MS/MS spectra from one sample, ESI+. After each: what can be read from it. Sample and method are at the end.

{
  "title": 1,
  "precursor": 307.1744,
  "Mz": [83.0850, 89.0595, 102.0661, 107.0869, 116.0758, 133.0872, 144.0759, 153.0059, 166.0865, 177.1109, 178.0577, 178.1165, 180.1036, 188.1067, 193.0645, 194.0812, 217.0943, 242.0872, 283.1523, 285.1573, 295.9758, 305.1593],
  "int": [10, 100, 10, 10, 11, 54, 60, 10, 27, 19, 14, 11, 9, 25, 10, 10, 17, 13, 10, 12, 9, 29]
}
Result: Small ions: 144.0759 C5H10N3O2+, 89.0595 C4H9O2+, 83.0850 C6H11+. Observed at 3.1 min.

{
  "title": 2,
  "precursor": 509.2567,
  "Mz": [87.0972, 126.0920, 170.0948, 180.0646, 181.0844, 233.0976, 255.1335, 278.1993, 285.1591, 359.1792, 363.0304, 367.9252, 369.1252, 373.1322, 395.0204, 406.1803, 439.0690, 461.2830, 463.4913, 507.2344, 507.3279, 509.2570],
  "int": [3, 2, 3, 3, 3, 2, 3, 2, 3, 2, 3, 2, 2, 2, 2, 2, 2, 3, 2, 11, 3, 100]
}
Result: Ion formula probably C21H42NaO12+. This ion alone may not settle the call. Observed at 3.2 min.

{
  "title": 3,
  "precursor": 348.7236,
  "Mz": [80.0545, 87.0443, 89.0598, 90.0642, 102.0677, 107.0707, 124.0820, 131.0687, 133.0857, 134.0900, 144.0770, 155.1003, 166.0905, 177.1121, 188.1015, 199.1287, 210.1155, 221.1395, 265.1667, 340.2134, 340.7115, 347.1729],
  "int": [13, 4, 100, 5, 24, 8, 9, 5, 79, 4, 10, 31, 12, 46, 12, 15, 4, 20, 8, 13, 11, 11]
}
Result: Small ions: 107.0707 C4H11O3+, 89.0598 C4H9O2+. Observed at 3.3 min.

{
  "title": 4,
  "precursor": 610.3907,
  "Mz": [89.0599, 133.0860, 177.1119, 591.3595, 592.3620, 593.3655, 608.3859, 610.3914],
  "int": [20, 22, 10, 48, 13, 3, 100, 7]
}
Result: Small ions: 133.0860 C6H13O3+, 89.0599 C4H9O2+. Observed at 3.1 min.

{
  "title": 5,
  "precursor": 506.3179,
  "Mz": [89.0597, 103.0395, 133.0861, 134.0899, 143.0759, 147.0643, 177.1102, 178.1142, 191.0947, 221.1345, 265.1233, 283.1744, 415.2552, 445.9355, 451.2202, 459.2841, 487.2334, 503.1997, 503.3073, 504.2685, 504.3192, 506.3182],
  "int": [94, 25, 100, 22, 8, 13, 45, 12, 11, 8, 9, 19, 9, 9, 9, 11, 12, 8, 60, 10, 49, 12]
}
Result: Likely formula C21H44O12 ([M+NH4]+, ion C21H48NO12+). A better scan would help confirm this. Estimated probability 0.87. Observed at 3.0 min.

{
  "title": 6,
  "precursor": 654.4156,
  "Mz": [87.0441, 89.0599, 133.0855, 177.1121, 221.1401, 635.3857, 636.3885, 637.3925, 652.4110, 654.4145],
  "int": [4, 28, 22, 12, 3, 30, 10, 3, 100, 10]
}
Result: Likely HO-PEG14-OH, OCCOCCOCCOCCOCCOCCOCCOCCOCCOCCOCCOCCOCCOCCO (C28H58O15, [M+NH4]+). What was isolated is the M+2 isotope of that ion. Estimated probability 0.70. Observed at 3.2 min.

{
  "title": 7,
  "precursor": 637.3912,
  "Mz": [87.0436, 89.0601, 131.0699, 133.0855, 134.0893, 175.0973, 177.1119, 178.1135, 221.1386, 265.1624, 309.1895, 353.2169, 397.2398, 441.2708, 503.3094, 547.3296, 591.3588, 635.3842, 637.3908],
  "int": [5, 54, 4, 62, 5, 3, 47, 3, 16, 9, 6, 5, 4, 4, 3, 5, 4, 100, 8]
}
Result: [M+H]+ of C28H58O15; best candidate, uncertain: HO-PEG14-OH, OCCOCCOCCOCCOCCOCCOCCOCCOCCOCCOCCOCCOCCOCCO. What was isolated is the M+2 isotope of that ion. Estimated probability 0.55. Observed at 3.2 min.

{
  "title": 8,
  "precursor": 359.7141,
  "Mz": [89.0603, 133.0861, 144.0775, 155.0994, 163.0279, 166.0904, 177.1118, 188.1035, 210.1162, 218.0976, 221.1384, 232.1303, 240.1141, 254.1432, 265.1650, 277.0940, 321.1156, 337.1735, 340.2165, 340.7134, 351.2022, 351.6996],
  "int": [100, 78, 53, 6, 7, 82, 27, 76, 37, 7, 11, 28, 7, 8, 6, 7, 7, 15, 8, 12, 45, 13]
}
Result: Small ions: 133.0861 C6H13O3+, 89.0603 C4H9O2+. Observed at 3.3 min.

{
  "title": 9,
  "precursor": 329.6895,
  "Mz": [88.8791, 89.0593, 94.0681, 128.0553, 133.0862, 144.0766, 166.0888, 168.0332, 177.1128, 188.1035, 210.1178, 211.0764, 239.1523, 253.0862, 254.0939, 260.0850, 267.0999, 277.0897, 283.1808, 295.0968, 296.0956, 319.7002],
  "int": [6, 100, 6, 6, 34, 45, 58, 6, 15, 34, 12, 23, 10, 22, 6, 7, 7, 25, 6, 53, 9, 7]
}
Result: Small ions: 89.0593 C4H9O2+. Observed at 3.2 min.

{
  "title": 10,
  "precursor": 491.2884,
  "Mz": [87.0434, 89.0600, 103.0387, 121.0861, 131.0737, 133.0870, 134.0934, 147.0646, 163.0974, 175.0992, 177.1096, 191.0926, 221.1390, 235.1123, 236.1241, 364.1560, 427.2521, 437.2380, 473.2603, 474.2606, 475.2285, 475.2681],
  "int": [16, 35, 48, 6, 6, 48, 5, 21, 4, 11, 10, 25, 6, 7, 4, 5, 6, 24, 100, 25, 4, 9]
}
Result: Ion formula probably C28H44O5P+. This spectrum alone may not be enough to confirm it. Observed at 2.9 min.

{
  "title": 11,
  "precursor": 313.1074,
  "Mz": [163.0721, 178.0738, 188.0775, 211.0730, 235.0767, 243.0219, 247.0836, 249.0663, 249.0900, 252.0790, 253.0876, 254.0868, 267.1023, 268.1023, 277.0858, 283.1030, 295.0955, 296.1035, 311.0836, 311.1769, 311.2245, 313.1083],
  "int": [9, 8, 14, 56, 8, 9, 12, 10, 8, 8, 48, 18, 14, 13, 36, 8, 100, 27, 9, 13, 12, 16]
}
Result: Neutral losses: H2O to 295.0955, 2 H2O to 277.0858, CH2O2 to 267.1023. Likely formula C18H16O5 ([M+H]+, ion C18H17O5+). Observed at 3.2 min.

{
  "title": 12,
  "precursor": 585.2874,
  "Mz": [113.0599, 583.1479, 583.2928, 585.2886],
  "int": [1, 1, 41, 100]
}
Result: Ion formula probably C24H50KO13+. A better scan would help confirm this. Observed at 3.1 min.

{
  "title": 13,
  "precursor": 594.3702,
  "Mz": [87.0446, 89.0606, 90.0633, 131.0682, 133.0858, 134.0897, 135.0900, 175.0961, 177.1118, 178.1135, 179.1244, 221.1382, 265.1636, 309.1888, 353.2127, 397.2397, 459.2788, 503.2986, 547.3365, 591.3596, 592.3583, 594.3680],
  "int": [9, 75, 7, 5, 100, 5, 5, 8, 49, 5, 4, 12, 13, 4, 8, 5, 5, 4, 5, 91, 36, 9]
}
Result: Likely formula C25H52O14 ([M+NH4]+, ion C25H56NO14+). Likely class: Organooxygen compounds. Estimated probability 0.89. Observed at 3.1 min.
Structure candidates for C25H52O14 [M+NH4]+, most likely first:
OCCOCCOCCOCCOCCOCCOCCOCCOCCOCCOCCOCCOCO (in silico), p=8%
OCCOCCOCCOCCOCCOCCOCCOCCOCCOCCOCCOCC(O)CO (in silico), p=5%
other, p=87%

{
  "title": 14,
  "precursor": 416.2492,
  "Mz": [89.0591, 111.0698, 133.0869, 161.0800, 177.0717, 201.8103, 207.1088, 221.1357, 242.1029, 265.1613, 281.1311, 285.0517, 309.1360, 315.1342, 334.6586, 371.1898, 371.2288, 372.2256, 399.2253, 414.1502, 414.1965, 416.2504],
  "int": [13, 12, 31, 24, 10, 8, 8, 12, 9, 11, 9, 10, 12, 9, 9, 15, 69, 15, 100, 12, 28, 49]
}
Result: Neutral losses: CH3NO to 371.2288, C2H7N to 371.1898. Small ions: 89.0591 C4H9O2+. Observed at 3.0 min.

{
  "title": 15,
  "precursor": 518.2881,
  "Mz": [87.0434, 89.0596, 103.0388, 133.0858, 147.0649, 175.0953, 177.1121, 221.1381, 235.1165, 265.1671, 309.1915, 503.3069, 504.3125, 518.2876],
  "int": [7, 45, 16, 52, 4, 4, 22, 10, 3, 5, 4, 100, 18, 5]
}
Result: Small ions: 103.0388 C4H7O3+, 89.0596 C4H9O2+, 87.0434 C4H7O2+. Observed at 3.0 min.

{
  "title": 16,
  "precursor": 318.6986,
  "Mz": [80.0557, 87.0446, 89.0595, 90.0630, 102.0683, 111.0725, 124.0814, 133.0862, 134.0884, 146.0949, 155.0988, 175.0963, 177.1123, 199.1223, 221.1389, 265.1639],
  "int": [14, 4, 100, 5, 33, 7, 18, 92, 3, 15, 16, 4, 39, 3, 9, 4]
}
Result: Small ions: 89.0595 C4H9O2+. Observed at 3.2 min.

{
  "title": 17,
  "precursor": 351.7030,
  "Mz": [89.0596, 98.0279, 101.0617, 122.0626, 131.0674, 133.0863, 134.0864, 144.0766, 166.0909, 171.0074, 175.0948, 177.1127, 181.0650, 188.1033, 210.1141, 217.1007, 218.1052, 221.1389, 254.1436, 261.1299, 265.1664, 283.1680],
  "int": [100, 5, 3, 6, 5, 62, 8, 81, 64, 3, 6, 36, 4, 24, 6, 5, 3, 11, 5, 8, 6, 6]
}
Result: Small ions: 133.0863 C6H13O3+, 89.0596 C4H9O2+. Observed at 3.3 min.

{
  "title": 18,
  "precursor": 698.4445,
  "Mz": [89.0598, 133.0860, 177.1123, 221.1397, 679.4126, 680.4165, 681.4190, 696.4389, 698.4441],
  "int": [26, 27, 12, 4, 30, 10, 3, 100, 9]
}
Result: Small ions: 133.0860 C6H13O3+, 89.0598 C4H9O2+. Observed at 3.3 min.

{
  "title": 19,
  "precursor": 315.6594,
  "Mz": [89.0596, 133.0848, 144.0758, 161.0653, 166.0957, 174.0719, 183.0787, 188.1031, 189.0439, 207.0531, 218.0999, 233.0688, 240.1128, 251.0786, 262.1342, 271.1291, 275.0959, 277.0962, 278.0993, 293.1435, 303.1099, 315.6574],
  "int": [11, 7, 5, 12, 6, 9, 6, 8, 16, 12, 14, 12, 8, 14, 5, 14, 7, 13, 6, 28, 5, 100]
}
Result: Small ions: 89.0596 C4H9O2+. Observed at 3.1 min.

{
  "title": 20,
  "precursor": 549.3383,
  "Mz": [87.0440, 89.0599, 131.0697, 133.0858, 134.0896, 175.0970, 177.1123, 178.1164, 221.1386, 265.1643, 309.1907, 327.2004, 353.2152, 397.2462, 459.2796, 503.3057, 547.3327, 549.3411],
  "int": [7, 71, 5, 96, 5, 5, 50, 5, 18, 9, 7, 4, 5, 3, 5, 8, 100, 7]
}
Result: Small ions: 89.0599 C4H9O2+, 87.0440 C4H7O2+. Observed at 3.1 min.

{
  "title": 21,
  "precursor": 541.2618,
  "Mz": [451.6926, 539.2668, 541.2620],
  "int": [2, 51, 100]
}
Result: Ion formula probably C22H46KO12+. A better scan would help confirm this. Observed at 3.0 min.

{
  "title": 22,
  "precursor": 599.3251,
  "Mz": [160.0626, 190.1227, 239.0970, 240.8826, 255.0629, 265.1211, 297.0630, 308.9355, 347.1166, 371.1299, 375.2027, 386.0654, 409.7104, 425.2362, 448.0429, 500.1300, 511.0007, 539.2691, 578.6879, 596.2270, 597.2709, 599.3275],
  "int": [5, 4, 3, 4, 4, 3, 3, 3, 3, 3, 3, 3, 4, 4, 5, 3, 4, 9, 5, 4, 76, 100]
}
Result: Ion formula probably C25H52NaO14+. This ion alone may not settle the call. Observed at 3.1 min.

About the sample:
Sample origin: Homo sapiens
Mass spectrometer: maXis
Preparation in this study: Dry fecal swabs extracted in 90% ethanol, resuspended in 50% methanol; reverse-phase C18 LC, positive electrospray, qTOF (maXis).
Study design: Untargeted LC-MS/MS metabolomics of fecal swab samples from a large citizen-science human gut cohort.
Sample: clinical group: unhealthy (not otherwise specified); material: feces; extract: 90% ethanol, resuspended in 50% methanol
Dataset: AmericanGut3K dataset
